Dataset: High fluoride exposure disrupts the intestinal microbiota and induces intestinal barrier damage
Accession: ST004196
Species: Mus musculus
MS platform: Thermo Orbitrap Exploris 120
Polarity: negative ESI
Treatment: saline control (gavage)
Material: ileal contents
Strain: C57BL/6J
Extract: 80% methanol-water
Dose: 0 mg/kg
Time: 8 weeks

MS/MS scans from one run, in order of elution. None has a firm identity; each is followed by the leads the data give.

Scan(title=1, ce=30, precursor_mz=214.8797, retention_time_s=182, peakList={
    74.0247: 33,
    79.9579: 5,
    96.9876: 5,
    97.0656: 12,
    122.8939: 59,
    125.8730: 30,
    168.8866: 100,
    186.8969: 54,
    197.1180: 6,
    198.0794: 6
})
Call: Likely inorganic or metal-containing ion.

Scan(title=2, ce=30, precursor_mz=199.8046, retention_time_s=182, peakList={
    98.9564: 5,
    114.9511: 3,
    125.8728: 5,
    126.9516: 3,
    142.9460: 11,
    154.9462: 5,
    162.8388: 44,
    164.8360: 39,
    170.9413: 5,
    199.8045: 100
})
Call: Likely inorganic or metal-containing ion.

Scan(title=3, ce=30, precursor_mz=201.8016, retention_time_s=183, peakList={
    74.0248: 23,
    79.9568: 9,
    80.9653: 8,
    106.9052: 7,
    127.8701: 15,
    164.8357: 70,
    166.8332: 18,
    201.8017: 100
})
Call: Likely inorganic or metal-containing ion. This scan alone may not settle the call.

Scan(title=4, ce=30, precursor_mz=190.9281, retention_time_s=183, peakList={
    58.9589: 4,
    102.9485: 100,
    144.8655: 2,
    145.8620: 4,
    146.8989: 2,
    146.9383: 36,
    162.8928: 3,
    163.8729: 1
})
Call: Likely inorganic or metal-containing ion.

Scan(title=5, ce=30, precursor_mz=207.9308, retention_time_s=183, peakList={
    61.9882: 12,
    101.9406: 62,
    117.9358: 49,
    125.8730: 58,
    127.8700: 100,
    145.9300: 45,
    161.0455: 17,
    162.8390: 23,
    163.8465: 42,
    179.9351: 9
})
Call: Likely inorganic or metal-containing ion. The spectrum may be mixed.

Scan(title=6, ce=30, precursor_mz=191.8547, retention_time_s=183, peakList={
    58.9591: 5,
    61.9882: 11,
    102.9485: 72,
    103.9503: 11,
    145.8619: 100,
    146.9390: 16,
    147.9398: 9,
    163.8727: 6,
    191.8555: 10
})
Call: Likely inorganic or metal-containing ion.

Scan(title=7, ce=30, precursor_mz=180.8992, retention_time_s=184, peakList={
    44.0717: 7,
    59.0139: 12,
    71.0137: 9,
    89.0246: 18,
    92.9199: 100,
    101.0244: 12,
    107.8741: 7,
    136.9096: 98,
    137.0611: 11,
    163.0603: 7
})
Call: Likely inorganic or metal-containing ion.

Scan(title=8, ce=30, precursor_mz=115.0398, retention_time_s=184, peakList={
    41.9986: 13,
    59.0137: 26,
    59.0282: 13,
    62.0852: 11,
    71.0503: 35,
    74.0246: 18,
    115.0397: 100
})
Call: The ion is C5H7O3-. This scan alone may not settle the call.
Fragment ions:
m/z 59.0137 C2H3O2- (C3H4O lost)
m/z 71.0503 C4H7O- (CO2 lost)
m/z 115.0397 C5H7O3- (precursor)

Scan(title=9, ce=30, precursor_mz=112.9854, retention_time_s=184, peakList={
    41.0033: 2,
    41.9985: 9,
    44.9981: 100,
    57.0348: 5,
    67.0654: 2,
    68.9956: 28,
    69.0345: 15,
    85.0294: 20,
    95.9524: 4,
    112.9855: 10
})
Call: C2F3O2-; most likely C2HF3O2 as [M-H]-. No structure assigned. Much of the strong signal is not assigned to this ion.

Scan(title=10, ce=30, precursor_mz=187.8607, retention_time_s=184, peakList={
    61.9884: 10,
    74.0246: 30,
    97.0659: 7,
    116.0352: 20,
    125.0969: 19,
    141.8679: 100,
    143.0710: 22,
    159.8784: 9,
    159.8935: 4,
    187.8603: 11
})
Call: Likely inorganic or metal-containing ion. This scan alone may not settle the call.

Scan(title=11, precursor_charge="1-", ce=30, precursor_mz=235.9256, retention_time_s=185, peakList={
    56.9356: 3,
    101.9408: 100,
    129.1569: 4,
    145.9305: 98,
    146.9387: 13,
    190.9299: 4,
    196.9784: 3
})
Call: Likely inorganic or metal-containing ion.

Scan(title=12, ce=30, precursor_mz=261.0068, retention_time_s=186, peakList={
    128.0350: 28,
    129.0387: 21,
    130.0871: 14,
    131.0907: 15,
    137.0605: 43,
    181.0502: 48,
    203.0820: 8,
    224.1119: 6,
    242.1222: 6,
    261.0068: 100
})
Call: [M-H]- of C9H10O7S; a weak lead is Dihydro caffeic acid 3-O-sulfate, O=C(O)CCc1ccc(O)c(OS(=O)(=O)O)c1 or something close to it.
Fragment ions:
m/z 129.0387 C6H9OS- (C3O6 lost)
m/z 137.0605 C8H9O2- (CO5S lost)
m/z 181.0502 C9H9O4- (SO3 lost)
m/z 261.0068 C9H9O7S- (precursor)

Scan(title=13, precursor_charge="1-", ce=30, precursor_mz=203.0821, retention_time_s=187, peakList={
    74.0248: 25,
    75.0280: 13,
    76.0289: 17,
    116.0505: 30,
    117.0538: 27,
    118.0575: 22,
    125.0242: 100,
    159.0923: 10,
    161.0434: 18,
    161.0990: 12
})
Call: The ion is C11H11N2O2-. Much of the strong signal is not assigned to this ion.

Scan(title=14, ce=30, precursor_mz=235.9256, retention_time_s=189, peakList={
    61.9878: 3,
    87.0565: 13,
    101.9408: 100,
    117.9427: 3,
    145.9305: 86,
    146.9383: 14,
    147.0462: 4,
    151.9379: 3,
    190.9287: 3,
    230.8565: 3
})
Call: Likely inorganic or metal-containing ion.

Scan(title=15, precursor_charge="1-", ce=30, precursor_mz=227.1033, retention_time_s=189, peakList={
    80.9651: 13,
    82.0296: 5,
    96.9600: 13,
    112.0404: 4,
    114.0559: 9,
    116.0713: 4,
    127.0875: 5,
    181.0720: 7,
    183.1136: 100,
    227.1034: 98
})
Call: Likely Pyroglutamylvaline, CC(C)C(NC(=O)C1CCC(=O)N1)C(=O)O or a close isomer (C10H16N2O4, [M-H]-). Class: Carboxylic acids and derivatives.
Fragment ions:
m/z 82.0296 C4H4NO- (C6H11NO3 lost)
m/z 112.0404 C5H6NO2- (C5H9NO2 lost)
m/z 114.0559 C5H8NO2- (C5H7NO2 lost)
m/z 127.0875 C6H11N2O- (C4H4O3 lost)
m/z 183.1136 C9H15N2O2- (CO2 lost)
m/z 227.1034 C10H15N2O4- (precursor)
Candidates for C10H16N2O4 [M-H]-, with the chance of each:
0.80 Pyroglutamylvaline, CC(C)C(NC(=O)C1CCC(=O)N1)C(=O)O
0.04 2-[(5-oxopyrrolidine-2-carbonyl)amino]pentanoic acid, CCCC(NC(=O)C1CCC(=O)N1)C(=O)O
0.16 other

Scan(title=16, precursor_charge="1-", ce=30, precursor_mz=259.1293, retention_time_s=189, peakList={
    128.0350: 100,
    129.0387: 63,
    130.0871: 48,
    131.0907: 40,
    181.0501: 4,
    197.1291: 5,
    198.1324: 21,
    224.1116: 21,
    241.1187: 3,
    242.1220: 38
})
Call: C11H19N2O5-; most likely C11H20N2O5 as [M-H]-. No structure assigned. Much of the strong signal is not assigned to this ion.

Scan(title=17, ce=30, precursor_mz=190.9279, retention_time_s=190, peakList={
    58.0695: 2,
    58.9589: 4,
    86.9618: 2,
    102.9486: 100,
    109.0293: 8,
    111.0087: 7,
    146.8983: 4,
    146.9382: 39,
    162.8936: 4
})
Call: Likely inorganic or metal-containing ion.

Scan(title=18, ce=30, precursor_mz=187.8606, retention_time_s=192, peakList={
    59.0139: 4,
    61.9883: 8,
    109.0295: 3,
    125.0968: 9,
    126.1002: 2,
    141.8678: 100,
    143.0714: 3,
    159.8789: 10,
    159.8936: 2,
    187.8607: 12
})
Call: Likely inorganic or metal-containing ion.

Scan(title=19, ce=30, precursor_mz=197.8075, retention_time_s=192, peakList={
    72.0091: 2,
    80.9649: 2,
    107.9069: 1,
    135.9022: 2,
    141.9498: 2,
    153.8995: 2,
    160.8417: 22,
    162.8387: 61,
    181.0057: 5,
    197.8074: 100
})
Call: Likely inorganic or metal-containing ion.

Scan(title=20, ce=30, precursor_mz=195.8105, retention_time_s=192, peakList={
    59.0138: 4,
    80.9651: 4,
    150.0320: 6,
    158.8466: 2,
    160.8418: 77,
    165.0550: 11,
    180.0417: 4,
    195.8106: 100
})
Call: Likely inorganic or metal-containing ion. This scan alone may not settle the call.

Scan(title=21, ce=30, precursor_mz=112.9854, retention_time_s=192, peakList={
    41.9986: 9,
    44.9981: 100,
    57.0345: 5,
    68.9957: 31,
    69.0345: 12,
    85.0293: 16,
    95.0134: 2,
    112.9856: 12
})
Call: C2F3O2-; most likely C2HF3O2 as [M-H]-. No structure assigned. Much of the strong signal is not assigned to this ion.

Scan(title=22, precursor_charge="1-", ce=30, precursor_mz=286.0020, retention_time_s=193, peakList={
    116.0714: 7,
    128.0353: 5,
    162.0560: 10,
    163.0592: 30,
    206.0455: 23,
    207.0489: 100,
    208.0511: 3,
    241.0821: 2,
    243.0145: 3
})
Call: The ion is C10H8NO7S-. Another ion of the same compound would help confirm this. Much of the strong signal is not assigned to this ion.

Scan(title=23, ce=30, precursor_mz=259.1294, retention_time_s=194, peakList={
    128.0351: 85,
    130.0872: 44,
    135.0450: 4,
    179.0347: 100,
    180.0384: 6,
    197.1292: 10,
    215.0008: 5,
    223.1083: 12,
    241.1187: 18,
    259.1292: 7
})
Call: The ion is C11H19N2O5-. Class: Carboxylic acids and derivatives.
Fragment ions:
m/z 128.0351 C5H6NO3- (C6H13NO2 lost)
m/z 130.0872 C6H12NO2- (C5H7NO3 lost)
m/z 135.0450 C8H7O2- (C3H12N2O3 lost)
m/z 197.1292 C10H17N2O2- (CH2O3 lost)
m/z 223.1083 C11H15N2O3- (2 H2O lost)
m/z 241.1187 C11H17N2O4- (H2O lost)
m/z 259.1292 C11H19N2O5- (precursor)

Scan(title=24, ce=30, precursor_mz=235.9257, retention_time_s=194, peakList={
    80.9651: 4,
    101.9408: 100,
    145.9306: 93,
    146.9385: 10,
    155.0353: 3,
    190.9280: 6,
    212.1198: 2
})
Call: Likely inorganic or metal-containing ion.

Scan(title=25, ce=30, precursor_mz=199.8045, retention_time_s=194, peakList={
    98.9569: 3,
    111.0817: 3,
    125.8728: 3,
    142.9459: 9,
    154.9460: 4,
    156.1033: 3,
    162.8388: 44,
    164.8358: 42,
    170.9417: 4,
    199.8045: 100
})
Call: Likely inorganic or metal-containing ion.

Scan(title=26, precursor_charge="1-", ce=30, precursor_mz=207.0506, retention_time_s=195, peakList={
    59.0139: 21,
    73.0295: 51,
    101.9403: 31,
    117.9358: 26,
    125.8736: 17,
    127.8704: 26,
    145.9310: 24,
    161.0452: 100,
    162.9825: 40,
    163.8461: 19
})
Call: The ion is C7H11O7-. This scan alone may not settle the call.
Fragment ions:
m/z 59.0139 C2H3O2- (C5H8O5 lost)
m/z 73.0295 C3H5O2- (C4H6O5 lost)
m/z 161.0452 C6H9O5- (CH2O2 lost)

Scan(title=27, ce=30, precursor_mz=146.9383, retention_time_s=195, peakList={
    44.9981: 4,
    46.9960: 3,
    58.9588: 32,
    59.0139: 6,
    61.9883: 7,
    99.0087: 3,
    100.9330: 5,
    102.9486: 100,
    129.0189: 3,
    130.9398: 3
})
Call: Likely iron adduct ion: FeC2H3O4-.

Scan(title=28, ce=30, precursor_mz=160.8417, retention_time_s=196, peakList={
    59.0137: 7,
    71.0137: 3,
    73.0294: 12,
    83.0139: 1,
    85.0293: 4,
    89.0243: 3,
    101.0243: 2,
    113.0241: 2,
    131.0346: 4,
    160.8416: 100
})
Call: Formula: undetermined. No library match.

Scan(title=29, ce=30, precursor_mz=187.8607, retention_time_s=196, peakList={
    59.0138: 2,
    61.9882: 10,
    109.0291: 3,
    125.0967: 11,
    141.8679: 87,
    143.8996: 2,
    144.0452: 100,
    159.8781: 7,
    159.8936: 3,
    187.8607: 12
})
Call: Likely inorganic or metal-containing ion. This scan alone may not settle the call.

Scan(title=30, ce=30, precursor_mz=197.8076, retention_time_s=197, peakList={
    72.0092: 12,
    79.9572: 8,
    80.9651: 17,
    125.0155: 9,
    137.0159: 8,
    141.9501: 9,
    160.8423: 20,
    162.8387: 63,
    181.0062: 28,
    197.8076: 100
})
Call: Likely inorganic or metal-containing ion. This scan alone may not settle the call.

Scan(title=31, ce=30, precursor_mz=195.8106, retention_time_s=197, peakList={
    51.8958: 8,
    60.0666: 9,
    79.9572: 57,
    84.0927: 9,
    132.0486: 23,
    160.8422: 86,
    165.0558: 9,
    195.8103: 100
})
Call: Likely inorganic or metal-containing ion. This scan alone may not settle the call.

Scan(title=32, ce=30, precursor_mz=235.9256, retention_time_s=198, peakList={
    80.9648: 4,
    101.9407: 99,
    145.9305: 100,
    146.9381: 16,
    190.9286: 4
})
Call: Likely inorganic or metal-containing ion.

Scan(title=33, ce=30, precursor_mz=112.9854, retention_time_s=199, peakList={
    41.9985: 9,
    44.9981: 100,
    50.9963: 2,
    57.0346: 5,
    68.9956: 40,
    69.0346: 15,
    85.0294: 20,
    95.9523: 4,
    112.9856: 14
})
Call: C2F3O2-; most likely C2HF3O2 as [M-H]-. No structure assigned. Much of the strong signal is not assigned to this ion.

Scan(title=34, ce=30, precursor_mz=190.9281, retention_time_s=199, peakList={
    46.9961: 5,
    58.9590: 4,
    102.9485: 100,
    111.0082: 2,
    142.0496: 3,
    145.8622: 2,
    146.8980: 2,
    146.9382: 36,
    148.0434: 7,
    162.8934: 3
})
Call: Likely inorganic or metal-containing ion.
